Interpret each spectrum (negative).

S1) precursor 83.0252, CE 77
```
41.0146 | 37%
68.0019 | 8% "C2N2O-•"
74.9527 | 5%
83.0252 | 100% "C3H3N2O- (precursor)"
```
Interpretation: C3H3N2O-; most likely C3H4N2O as [M-H]-. No structure assigned. Estimated probability 0.78. Observed at 833 s.
Chance of each structure for C3H4N2O [M-H]-: 1,3-Dihydroimidazol-2-one, O=c1[nH]cc[nH]1 28%; Cyanoacetamide, N#CCC(N)=O 4%; other 68%

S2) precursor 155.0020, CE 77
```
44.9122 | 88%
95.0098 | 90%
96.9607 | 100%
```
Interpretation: Ion formula probably C3H7O5S-. Observed at 839 s.

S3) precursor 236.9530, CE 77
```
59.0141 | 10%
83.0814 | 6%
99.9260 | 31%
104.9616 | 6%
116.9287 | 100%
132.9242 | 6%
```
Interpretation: Reads as inorganic or metal-containing ion. A better scan would help confirm this. Estimated probability 0.78. Observed at 837 s.

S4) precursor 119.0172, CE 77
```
59.9674 | 9%
60.9756 | 16% "CHOS-"
64.8873 | 5%
76.9703 | 65% "CHO2S-"
87.9234 | 4%
101.0070 | 6% "C4H5OS-"
119.0171 | 100% "C4H7O2S- (precursor)"
```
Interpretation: Ion formula probably C4H7O2S-. Likely class: Sulfonyls. Estimated probability 0.51. Observed at 838 s.

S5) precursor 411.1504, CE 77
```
181.0613 | 7% "C8H9N2O3-"
211.0704 | 100% "C7H12N2NaO4-"
367.1594 | 4% "C14H24N4NaO6-"
411.1505 | 27% "C15H24N4NaO8- (precursor)"
```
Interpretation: Likely alanyl-gamma-glutamyl-meso-diaminopimelic acid, CC(N)C(=O)NC(CCC(=O)NC(CCCC(N)C(=O)O)C(=O)O)C(=O)O or a close isomer (C15H26N4O8, [M+Na-2H]-). This ion alone may not settle the call. Estimated probability 0.70. Observed at 835 s.

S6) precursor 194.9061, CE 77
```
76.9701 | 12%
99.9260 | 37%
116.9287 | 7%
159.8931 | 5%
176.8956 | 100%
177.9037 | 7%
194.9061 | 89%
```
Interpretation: Reads as inorganic or metal-containing ion. Estimated probability 0.80. Observed at 839 s.

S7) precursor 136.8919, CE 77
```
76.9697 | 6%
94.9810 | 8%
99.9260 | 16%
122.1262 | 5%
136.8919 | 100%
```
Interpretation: Reads as inorganic or metal-containing ion. A better scan would help confirm this. Estimated probability 0.78. The spectrum may be mixed. Observed at 838 s.

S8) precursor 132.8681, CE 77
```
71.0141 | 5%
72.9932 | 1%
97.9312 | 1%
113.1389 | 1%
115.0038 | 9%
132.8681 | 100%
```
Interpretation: Unknown. Observed at 835 s.

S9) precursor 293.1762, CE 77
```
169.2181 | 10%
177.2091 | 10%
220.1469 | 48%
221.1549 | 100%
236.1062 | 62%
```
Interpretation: Tentative formulas, best first: C17H25O4- (80% of fragment height). Observed at 840 s.

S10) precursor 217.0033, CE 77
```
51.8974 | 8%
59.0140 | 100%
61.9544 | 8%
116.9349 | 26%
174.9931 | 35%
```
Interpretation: Tentative formulas, best first: C4H11O6P2- (60% of fragment height). Neutral losses: C2H2O to 174.9931. Observed at 833 s.

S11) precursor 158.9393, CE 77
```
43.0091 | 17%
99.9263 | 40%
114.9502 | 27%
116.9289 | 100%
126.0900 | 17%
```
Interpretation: Reads as metal adduct ion. Estimated probability 0.82. Observed at 840 s.

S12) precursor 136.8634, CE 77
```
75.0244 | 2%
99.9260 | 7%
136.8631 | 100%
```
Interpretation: Reads as inorganic or metal-containing ion. A better scan would help confirm this. Estimated probability 0.78. The spectrum may be mixed. Observed at 836 s.

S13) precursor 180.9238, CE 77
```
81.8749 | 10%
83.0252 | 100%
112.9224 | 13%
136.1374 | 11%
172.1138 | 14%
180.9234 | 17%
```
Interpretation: Unknown. Observed at 833 s.

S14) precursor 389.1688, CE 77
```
88.0408 | 10% "C3H6NO2-"
127.0884 | 6% "C6H11N2O-"
128.0351 | 18% "C5H6NO3-"
128.0717 | 20% "C6H10NO2-"
145.0988 | 10% "C6H13N2O2-"
171.0777 | 11% "C7H11N2O3-"
172.0610 | 4% "C7H10NO4-"
189.0884 | 100% "C7H13N2O4-"
199.0728 | 14% "C8H11N2O4-"
282.1119 | 4%
371.1582 | 14% "C15H23N4O7-"
389.1698 | 19% "C15H25N4O8- (precursor)"
```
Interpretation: Likely alanyl-gamma-glutamyl-meso-diaminopimelic acid, CC(N)C(=O)NC(CCC(=O)NC(CCCC(N)C(=O)O)C(=O)O)C(=O)O or a close isomer (C15H26N4O8, [M-H]-). Estimated probability 0.74. Observed at 832 s.
Chance of each structure for C15H26N4O8 [M-H]-: alanyl-gamma-glutamyl-meso-diaminopimelic acid, CC(N)C(=O)NC(CCC(=O)NC(CCCC(N)C(=O)O)C(=O)O)C(=O)O 74%; CC(N)C(=O)NC(CCC(=O)O)C(=O)NC(CCCC(N)C(=O)O)C(=O)O 5%; other 21%

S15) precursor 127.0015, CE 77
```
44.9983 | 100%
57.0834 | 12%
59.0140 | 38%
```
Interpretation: Likely salt cluster ion: C3H4O4Na-. A better scan would help confirm this. Estimated probability 0.95. Observed at 839 s.

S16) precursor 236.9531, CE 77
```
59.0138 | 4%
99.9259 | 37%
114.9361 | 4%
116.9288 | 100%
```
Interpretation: Reads as inorganic or metal-containing ion. A better scan would help confirm this. Estimated probability 0.78. Observed at 833 s.

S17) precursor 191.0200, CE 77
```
48.0183 | 9%
57.0346 | 16% "C3H5O-"
72.9575 | 11%
85.0298 | 35% "C4H5O2-"
87.0088 | 72% "C3H3O3-"
111.0091 | 100% "C5H3O3-"
164.9217 | 10%
```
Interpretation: Likely Citric acid, O=C(O)CC(O)(CC(=O)O)C(=O)O or a close isomer (C6H8O7, [M-H]-). Likely class: Carboxylic acids and derivatives. Estimated probability 0.78. Observed at 835 s.
Chance of each structure for C6H8O7 [M-H]-: Citric acid, O=C(O)CC(O)(CC(=O)O)C(=O)O 46%; other 54%

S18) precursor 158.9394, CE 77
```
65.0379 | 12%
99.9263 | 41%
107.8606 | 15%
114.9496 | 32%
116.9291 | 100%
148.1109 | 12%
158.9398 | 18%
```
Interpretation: Reads as metal adduct ion. Estimated probability 0.82. Observed at 835 s.

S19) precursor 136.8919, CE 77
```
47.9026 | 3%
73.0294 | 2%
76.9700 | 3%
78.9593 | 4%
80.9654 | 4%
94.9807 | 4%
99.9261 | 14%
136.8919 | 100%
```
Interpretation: Reads as inorganic or metal-containing ion. Estimated probability 0.80. The spectrum may be mixed. Observed at 834 s.

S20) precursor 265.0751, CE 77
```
59.0140 | 100% "C2H3O2-"
96.9603 | 45% "HO4S-"
118.9092 | 44%
162.8018 | 35%
```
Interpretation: Ion formula probably C10H17O6S-. A better scan would help confirm this. Estimated probability 0.81. Observed at 839 s.

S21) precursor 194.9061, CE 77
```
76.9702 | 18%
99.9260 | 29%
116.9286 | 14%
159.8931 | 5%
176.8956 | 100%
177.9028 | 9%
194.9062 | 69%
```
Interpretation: Reads as inorganic or metal-containing ion. Estimated probability 0.80. Observed at 836 s.

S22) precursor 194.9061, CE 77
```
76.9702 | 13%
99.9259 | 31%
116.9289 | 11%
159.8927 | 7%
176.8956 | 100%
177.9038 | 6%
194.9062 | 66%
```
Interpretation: Reads as inorganic or metal-containing ion. Estimated probability 0.80. Observed at 833 s.

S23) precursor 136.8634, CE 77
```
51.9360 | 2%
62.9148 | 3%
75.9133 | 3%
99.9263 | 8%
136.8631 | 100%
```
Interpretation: Reads as inorganic or metal-containing ion. A better scan would help confirm this. Estimated probability 0.78. The spectrum may be mixed. Observed at 840 s.

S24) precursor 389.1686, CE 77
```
88.0405 | 18% "C3H6NO2-"
128.0357 | 40% "C5H6NO3-"
128.0725 | 37% "C6H10NO2-"
145.0993 | 19% "C6H13N2O2-"
146.1030 | 18%
171.0785 | 17% "C7H11N2O3-"
189.0884 | 100% "C7H13N2O4-"
190.0923 | 56%
191.0927 | 75% "C8H15O5-"
201.0782 | 20% "C10H9N4O-"
373.1641 | 20%
```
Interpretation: Likely alanyl-gamma-glutamyl-meso-diaminopimelic acid, CC(N)C(=O)NC(CCC(=O)NC(CCCC(N)C(=O)O)C(=O)O)C(=O)O or a close isomer (C15H26N4O8, [M-H]-). A better scan would help confirm this. Estimated probability 0.70. Observed at 835 s.
Chance of each structure for C15H26N4O8 [M-H]-: alanyl-gamma-glutamyl-meso-diaminopimelic acid, CC(N)C(=O)NC(CCC(=O)NC(CCCC(N)C(=O)O)C(=O)O)C(=O)O 70%; CC(N)C(=O)NC(CCC(=O)O)C(=O)NC(CCCC(N)C(=O)O)C(=O)O 5%; other 25%

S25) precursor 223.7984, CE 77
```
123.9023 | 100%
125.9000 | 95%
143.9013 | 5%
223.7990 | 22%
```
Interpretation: Reads as inorganic or metal-containing ion. Estimated probability 0.65. Observed at 839 s.

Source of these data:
MS platform: Thermo Orbitrap Exploris 240
Sample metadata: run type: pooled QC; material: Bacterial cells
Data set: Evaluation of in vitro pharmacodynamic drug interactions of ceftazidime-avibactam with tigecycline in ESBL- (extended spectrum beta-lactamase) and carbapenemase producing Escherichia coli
